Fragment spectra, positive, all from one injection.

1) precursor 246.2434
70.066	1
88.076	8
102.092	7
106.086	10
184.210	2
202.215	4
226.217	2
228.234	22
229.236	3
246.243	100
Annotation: Tentative composition C14H32NO2+. This spectrum alone may not be enough to confirm it. Retention time: 0.3 min.

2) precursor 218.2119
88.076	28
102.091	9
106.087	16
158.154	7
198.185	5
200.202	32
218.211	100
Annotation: Ion formula C12H28NO2+; adduct and structure open. Retention time: 0.3 min.
Peak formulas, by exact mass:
- 218.211 = C12H28NO2+ precursor
- 158.154 = C9H20NO+ (loss of C3H8O)

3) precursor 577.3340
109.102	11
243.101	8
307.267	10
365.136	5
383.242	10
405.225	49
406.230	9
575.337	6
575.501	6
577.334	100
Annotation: Tentative composition C30H50NaO9+. Retention time: 0.4 min.
Peak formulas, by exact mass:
- 577.334 = C30H50NaO9+ precursor
- 243.101 = C15H15O3+

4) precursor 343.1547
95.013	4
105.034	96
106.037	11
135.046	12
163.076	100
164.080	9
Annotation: [M+H]+ of C20H22O5; best candidate, uncertain: Di(propylene glycol) dibenzoate, CC(COCC(C)OC(=O)c1ccccc1)OC(=O)c1ccccc1. Class: Benzene and substituted derivatives. Retention time: 0.4 min.
Peak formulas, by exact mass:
- 163.076 = C10H11O2+
- 105.034 = C7H5O+
Structure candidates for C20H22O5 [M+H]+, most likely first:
- Di(propylene glycol) dibenzoate, CC(COCC(C)OC(=O)c1ccccc1)OC(=O)c1ccccc1, p=0.60
- 2-(2-benzoyloxypropoxy)propyl benzoate, CC(COC(=O)c1ccccc1)OCC(C)OC(=O)c1ccccc1, p=0.11
- 3-(3-benzoyloxypropoxy)propyl benzoate, O=C(OCCCOCCCOC(=O)c1ccccc1)c1ccccc1, p=0.10
- 2-(1-benzoyloxypropan-2-yloxy)propyl benzoate, CC(COC(=O)c1ccccc1)OC(C)COC(=O)c1ccccc1, p=0.09
- none of these, p=0.10

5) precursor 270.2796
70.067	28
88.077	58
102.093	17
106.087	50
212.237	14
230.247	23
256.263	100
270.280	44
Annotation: Likely formula C17H35NO ([M+H]+, ion C17H36NO+). Retention time: 5.8 min.
Peak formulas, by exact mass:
- 270.280 = C17H36NO+ precursor
- 256.263 = C16H34NO+ (loss of CH2)
- 230.247 = C14H32NO+ (loss of C3H4)
- 212.237 = C14H30N+ (loss of C3H6O)
- 88.077 = C4H10NO+

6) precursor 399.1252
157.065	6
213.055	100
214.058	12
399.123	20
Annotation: Likely formula C25H18O5 ([M+H]+, ion C25H19O5+). Class: Benzene and substituted derivatives. Retention time: 6.4 min.
Peak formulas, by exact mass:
- 399.123 = C25H19O5+ precursor
- 213.055 = C13H9O3+
- 157.065 = C11H9O+
Structure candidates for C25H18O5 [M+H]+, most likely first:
- bis[4-(4-hydroxyphenoxy)phenyl]methanone, O=C(c1ccc(Oc2ccc(O)cc2)cc1)c1ccc(Oc2ccc(O)cc2)cc1, p=0.17
- bis[4-hydroxy-2-(4-hydroxyphenyl)phenyl]methanone, O=C(c1ccc(O)cc1-c1ccc(O)cc1)c1ccc(O)cc1-c1ccc(O)cc1, p=0.08
- bis[4-(3-hydroxyphenoxy)phenyl]methanone, O=C(c1ccc(Oc2cccc(O)c2)cc1)c1ccc(Oc2cccc(O)c2)cc1, p=0.07
- none of these, p=0.68

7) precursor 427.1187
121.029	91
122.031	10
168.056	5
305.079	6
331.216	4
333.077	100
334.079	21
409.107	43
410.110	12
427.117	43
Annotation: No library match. Formula candidates: C21H24NaO6S+, score 0.19. Precursor loses H2O to 409.107. Retention time: 6.4 min.

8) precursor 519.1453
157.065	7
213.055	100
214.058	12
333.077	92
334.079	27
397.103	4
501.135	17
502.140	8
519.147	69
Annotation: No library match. Formula candidates: C20H27N2O14+, score 0.66. Top candidate: [M+H]+ of C20H26N2O14. Assuming C20H27N2O14+: assigned ions: 501.135 C20H25N2O13+, 333.077 C8H17N2O12+, 213.055 C13H9O3+, 157.065 C11H9O+. Precursor loses H2O to 501.135. Retention time: 7.2 min.

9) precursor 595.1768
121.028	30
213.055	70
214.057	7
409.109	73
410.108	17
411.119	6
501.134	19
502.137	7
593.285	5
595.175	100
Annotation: Tentative composition C38H27O7+. Retention time: 7.6 min.
Peak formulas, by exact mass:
- 595.175 = C38H27O7+ precursor
- 501.134 = C32H21O6+ (loss of C6H6O)
- 409.109 = C26H17O5+
- 213.055 = C13H9O3+
- 121.028 = C7H5O2+

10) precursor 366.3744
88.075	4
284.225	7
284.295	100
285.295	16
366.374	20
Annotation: Likely N-cyclohexyloctadecanamide, CCCCCCCCCCCCCCCCCC(=O)NC1CCCCC1 or a close isomer (C24H47NO, [M+H]+). Class: Fatty Acyls. Retention time: 10.1 min.
Peak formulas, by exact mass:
- 366.374 = C24H48NO+ precursor
- 284.295 = C18H38NO+ (loss of C6H10)
- 88.075 = C4H10NO+
Structure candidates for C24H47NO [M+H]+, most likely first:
- N-cyclohexyloctadecanamide, CCCCCCCCCCCCCCCCCC(=O)NC1CCCCC1, p=0.78
- none of these, p=0.22

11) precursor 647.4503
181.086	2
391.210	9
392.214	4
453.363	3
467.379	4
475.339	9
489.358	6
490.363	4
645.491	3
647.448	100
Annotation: Tentative composition C36H64NaO8+. Retention time: 10.2 min.
Peak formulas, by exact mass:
- 647.448 = C36H64NaO8+ precursor
- 489.358 = C30H49O5+
- 475.339 = C27H48NaO5+
- 391.210 = C20H32NaO6+
- 181.086 = C10H13O3+

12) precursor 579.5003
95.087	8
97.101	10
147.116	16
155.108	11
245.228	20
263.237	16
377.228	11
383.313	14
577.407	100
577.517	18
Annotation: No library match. No confident formula. Fragments with one fitting formula: 147.116 C11H15+, 97.101 C7H13+. Retention time: 10.3 min.

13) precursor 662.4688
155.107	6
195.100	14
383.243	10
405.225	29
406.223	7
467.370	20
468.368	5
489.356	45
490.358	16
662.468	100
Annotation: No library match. No confident formula. Fragments with one fitting formula: 155.107 C9H15O2+. Retention time: 10.3 min.

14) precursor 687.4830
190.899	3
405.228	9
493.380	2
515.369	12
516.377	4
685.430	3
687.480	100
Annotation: Tentative composition C39H68NaO8+. Retention time: 10.4 min.
Peak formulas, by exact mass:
- 687.480 = C39H68NaO8+ precursor
- 516.377 = C30H53NaO5+•
- 515.369 = C30H52NaO5+
- 405.228 = C23H33O6+

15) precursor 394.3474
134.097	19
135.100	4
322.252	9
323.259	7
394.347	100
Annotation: [M+H]+ of C28H43N, probably DODPA, CC(C)(C)CC(C)(C)c1ccc(Nc2ccc(C(C)(C)CC(C)(C)C)cc2)cc1. Class: Benzene and substituted derivatives. Retention time: 10.4 min.
Peak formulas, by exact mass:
- 394.347 = C28H44N+ precursor
- 322.252 = C23H32N+ (loss of C5H12)
- 134.097 = C9H12N+
Structure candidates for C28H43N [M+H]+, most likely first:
- DODPA, CC(C)(C)CC(C)(C)c1ccc(Nc2ccc(C(C)(C)CC(C)(C)C)cc2)cc1, p=0.71
- CCCCCC(C)(C)c1ccc(Nc2ccc(C(C)(C)CCCCC)cc2)cc1, p=0.12
- CCC(C)(C)C(C)(C)c1ccc(Nc2ccc(C(C)(C)C(C)(C)CC)cc2)cc1, p=0.04
- none of these, p=0.13

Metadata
MS platform: maXis
Run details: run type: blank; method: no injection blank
Project: GFOP - Food - Plate15 grain
